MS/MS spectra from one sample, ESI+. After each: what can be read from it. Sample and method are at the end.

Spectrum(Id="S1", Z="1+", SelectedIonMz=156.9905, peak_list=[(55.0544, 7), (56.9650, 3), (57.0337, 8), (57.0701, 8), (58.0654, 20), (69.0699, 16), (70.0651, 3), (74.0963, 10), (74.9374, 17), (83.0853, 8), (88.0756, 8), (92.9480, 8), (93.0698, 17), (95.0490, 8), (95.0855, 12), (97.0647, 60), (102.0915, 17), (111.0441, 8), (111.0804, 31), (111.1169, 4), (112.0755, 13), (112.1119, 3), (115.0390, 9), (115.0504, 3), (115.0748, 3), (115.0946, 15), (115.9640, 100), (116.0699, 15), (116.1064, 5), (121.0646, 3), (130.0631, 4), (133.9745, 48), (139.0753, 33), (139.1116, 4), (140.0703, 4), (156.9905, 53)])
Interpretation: Reads as inorganic or metal-containing ion. This scan alone may not settle the call. Confidence 0.78. Observed at 439 s.

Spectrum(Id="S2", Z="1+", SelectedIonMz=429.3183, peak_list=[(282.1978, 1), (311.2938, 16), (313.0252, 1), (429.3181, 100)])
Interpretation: [M+Na]+ of C22H46O6; a weak lead is Laureth-5, CCCCCCCCCCCCOCCOCCOCCOCCOCCO or something close to it. Class: Organooxygen compounds. Another ion of the same compound would help confirm this. Confidence 0.64. Observed at 439 s.
Fragment ions: 311.2938: C20H39O2+; 429.3181: C22H46NaO6+ precursor

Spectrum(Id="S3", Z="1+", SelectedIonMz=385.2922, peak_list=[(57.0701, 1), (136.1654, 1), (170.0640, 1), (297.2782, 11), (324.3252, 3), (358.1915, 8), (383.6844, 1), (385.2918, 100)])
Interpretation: Likely 3,6,9,12-Tetraoxatetracosan-1-ol, CCCCCCCCCCCCOCCOCCOCCOCCO or a close isomer (C20H42O5, [M+Na]+). Class: Organooxygen compounds. Another ion of the same compound would help confirm this. Confidence 0.80. Observed at 440 s.
Fragment ions: 57.0701: C4H9+; 297.2782: C19H37O2+; 385.2918: C20H42NaO5+ precursor

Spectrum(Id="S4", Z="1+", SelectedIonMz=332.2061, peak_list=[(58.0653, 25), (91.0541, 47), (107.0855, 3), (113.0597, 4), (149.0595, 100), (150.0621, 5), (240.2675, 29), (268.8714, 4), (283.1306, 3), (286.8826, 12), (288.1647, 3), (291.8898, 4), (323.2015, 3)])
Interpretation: Tentative composition C16H30NO6+. The call may need more than this one scan. Confidence 0.77. Observed at 441 s.
Fragment ions: 58.0653: C3H8N+; 91.0541: C7H7+; 113.0597: C6H9O2+; 149.0595: C9H9O2+

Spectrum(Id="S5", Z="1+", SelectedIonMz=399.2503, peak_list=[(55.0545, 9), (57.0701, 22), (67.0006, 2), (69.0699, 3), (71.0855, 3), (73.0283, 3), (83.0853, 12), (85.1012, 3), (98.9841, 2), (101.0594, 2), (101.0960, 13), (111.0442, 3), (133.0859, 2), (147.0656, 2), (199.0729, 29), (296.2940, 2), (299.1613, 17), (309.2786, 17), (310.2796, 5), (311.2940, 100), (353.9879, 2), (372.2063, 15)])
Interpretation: Ion formula C18H40O7P+; adduct and structure open. Some main peaks are unassigned, so the spectrum may be mixed. Observed at 442 s.

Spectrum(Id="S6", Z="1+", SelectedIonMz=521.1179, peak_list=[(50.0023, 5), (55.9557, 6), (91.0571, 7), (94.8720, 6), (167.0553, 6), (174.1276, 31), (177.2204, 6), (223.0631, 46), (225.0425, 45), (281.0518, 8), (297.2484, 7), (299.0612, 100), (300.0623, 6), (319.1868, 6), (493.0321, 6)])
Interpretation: Reads as siloxane background ion. Confidence 0.95. Observed at 444 s.

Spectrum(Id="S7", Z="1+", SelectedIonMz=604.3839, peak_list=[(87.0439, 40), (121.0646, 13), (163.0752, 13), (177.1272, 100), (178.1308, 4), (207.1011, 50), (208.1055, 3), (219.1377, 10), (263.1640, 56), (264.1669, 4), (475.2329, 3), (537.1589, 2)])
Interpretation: Likely Cc1cc(CCC(=O)OCCOCCOCCOC(=O)CCc2cc(C)c(O)c(C(C)(C)C)c2)cc(C(C)(C)C)c1O (C34H50O8, [M+NH4]+). Class: Benzene and substituted derivatives. Confidence 0.85. Observed at 446 s.
Candidates for C34H50O8 [M+NH4]+, with the chance of each: Cc1cc(CCC(=O)OCCOCCOCCOC(=O)CCc2cc(C)c(O)c(C(C)(C)C)c2)cc(C(C)(C)C)c1O, p=85%; other, p=15%
Fragment ions: 87.0439: C4H7O2+; 121.0646: C8H9O+; 163.0752: C10H11O2+; 177.1272: C12H17O+ (piece *Cc1cc(C)c(O)c(C(C)(C)C)c1); 207.1011: C12H15O3+; 219.1377: C14H19O2+ (piece *C(=O)CCc1cc(C)c(O)c(C(C)(C)C)c1); 263.1640: C16H23O3+ (piece *CCOC(=O)CCc1cc(C)c(O)c(C(C)(C)C)c1)

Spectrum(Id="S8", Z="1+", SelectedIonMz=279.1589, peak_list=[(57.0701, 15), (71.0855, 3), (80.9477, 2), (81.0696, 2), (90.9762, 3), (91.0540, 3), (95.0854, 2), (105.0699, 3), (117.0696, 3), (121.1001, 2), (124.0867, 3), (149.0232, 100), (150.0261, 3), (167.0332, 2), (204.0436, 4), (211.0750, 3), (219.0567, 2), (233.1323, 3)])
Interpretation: [M+H]+ of C16H22O4; a weak lead is Dibutyl phthalate, CCCCOC(=O)c1ccccc1C(=O)OCCCC or something close to it. Class: Benzene and substituted derivatives. Confidence 0.65. Observed at 447 s.
Candidates for C16H22O4 [M+H]+, with the chance of each: Dibutyl phthalate, CCCCOC(=O)c1ccccc1C(=O)OCCCC, p=65%; Diisobutyl phthalate, CC(C)COC(=O)c1ccccc1C(=O)OCC(C)C, p=8%; other, p=27%
Fragment ions: 57.0701: C4H9+; 149.0232: C8H5O3+

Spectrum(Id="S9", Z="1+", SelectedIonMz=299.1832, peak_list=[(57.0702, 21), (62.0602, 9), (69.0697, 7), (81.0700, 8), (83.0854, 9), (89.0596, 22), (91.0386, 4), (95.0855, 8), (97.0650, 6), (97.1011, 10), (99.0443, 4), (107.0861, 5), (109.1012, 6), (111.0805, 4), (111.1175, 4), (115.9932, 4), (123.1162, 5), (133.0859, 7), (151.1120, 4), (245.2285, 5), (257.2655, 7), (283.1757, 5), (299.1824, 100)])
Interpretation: Fragments with one fitting formula: 133.0859 C6H13O3+, 123.1162 C9H15+, 109.1012 C8H13+, 99.0443 C5H7O2+, 97.1011 C7H13+, 97.0650 C6H9O+, 95.0855 C7H11+, 91.0386 C3H7O3+, 89.0596 C4H9O2+, 83.0854 C6H11+, 81.0700 C6H9+, 69.0697 C5H9+, 62.0602 C2H8NO+, 57.0702 C4H9+. Commonly read as 133.0859 (polyethylene glycol unit), 89.0596 (polyethylene glycol unit), though other structures fit. Observed at 450 s.

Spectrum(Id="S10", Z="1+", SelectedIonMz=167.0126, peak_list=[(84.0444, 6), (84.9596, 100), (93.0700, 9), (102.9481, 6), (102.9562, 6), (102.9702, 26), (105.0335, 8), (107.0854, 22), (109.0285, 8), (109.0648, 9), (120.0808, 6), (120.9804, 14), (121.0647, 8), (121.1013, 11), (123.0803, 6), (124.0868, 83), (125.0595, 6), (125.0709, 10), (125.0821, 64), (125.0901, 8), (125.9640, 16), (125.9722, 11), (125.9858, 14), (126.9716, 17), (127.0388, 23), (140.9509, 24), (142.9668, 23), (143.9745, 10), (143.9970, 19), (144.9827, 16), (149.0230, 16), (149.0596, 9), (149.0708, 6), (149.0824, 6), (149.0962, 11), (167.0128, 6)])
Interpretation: Reads as inorganic or metal-containing ion. This scan alone may not settle the call. Confidence 0.78. Observed at 450 s.

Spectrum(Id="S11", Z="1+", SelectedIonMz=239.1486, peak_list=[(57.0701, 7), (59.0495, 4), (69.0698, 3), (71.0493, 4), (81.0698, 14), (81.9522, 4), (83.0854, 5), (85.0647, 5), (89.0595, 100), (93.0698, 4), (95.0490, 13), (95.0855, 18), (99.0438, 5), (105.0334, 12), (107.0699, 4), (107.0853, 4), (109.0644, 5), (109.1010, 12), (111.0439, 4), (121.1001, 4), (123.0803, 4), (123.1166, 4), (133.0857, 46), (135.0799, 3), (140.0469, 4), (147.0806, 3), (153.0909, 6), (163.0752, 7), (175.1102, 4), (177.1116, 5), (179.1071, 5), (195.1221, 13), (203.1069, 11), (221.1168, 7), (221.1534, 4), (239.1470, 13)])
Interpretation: Tentatively pentaethylene glycol, OCCOCCOCCOCCOCCO (C10H22O6, [M+H]+). Class: Organooxygen compounds. This scan alone may not settle the call. Confidence 0.61. Observed at 453 s.
Candidates for C10H22O6 [M+H]+, with the chance of each: pentaethylene glycol, OCCOCCOCCOCCOCCO, p=61%; other, p=39%
Fragment ions: 57.0701: C4H9+; 81.0698: C6H9+; 83.0854: C6H11+; 85.0647: C5H9O+; 89.0595: C4H9O2+; 93.0698: C7H9+; 95.0490: C6H7O+; 95.0855: C7H11+; 99.0438: C5H7O2+; 105.0334: C7H5O+; 107.0853: C8H11+; 109.0644: C7H9O+; 109.1010: C8H13+; 123.0803: C8H11O+; 133.0857: C6H13O3+; 153.0909: C9H13O2+; 177.1116: C8H17O4+; 195.1221: C8H19O5+; 239.1470: C10H23O6+ precursor

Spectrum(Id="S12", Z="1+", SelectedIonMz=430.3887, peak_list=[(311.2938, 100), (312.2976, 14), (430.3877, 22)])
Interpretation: Tentative composition C25H52NO4+. Confidence 0.87. Observed at 454 s.
Candidates for C25H52NO4 [M]+, with the chance of each: bis(2-hydroxyethyl)-methyl-(2-octadecanoyloxyethyl)azanium, CCCCCCCCCCCCCCCCCC(=O)OCC[N+](C)(CCO)CCO, p=45%; other, p=55%
Fragment ions: 311.2938: C20H39O2+; 430.3877: C25H52NO4+ precursor

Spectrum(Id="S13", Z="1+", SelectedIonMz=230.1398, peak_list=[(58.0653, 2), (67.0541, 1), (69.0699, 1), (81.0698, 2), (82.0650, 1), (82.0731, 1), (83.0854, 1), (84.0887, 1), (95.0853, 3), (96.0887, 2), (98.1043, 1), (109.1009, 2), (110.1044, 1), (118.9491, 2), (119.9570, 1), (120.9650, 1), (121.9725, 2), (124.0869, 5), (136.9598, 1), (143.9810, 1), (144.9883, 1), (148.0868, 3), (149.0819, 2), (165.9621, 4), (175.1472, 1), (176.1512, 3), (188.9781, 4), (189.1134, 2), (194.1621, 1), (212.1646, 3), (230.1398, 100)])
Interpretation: Tentative composition C12H16N5+. The call may need more than this one scan. Observed at 457 s.

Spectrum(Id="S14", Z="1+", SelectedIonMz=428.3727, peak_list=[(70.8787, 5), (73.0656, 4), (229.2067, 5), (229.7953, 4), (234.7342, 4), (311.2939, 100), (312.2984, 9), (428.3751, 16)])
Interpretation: Tentative composition C25H50NO4+. Confidence 0.87. Observed at 459 s.
Fragment ions: 73.0656: C4H9O+; 311.2939: C20H39O2+; 428.3751: C25H50NO4+ precursor

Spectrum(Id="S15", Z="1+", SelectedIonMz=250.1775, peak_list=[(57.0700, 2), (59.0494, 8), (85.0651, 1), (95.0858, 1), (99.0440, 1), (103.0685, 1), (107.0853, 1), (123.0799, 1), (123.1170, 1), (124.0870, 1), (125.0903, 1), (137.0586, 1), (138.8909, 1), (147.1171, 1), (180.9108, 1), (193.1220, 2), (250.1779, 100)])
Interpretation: [M+Na]+ of C13H25NO2; a weak lead is 13-aminotridec-8-enoic acid, NCCCCC=CCCCCCCC(=O)O or something close to it. Class: Fatty Acyls. Another ion of the same compound would help confirm this. Confidence 0.61. Observed at 459 s.
Fragment ions: 57.0700: C4H9+; 59.0494: C3H7O+; 85.0651: C5H9O+; 95.0858: C7H11+; 99.0440: C5H7O2+; 107.0853: C8H11+; 123.0799: C8H11O+; 123.1170: C9H15+; 147.1171: C11H15+; 250.1779: C13H25NNaO2+ precursor

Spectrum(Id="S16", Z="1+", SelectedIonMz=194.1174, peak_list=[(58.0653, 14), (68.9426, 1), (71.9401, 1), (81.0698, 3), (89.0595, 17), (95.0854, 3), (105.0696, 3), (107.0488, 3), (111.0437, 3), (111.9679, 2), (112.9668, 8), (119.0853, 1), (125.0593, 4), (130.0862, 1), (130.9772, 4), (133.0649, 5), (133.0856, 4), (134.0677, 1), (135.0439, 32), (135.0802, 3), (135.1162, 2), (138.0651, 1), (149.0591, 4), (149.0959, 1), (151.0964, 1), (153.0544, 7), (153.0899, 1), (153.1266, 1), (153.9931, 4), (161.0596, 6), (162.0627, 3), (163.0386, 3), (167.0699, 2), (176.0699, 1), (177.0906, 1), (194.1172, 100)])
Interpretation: C11H16NO2+; most likely C11H15NO2 as [M+H]+. No structure assigned. Confidence 0.82. Observed at 460 s.
Fragment ions: 58.0653: C3H8N+; 81.0698: C6H9+; 95.0854: C7H11+; 105.0696: C8H9+; 107.0488: C7H7O+; 111.0437: C6H7O2+; 119.0853: C9H11+; 125.0593: C7H9O2+; 133.0649: C9H9O+; 135.0439: C8H7O2+; 135.0802: C9H11O+; 135.1162: C10H15+; 149.0591: C9H9O2+; 153.0899: C9H13O2+; 194.1172: C11H16NO2+ precursor

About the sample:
MS platform: Q Exactive
Run type: blank
Method: C18 positive ESI Q Exactive Plus
Dataset: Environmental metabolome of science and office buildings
Tags: built environment
Accession: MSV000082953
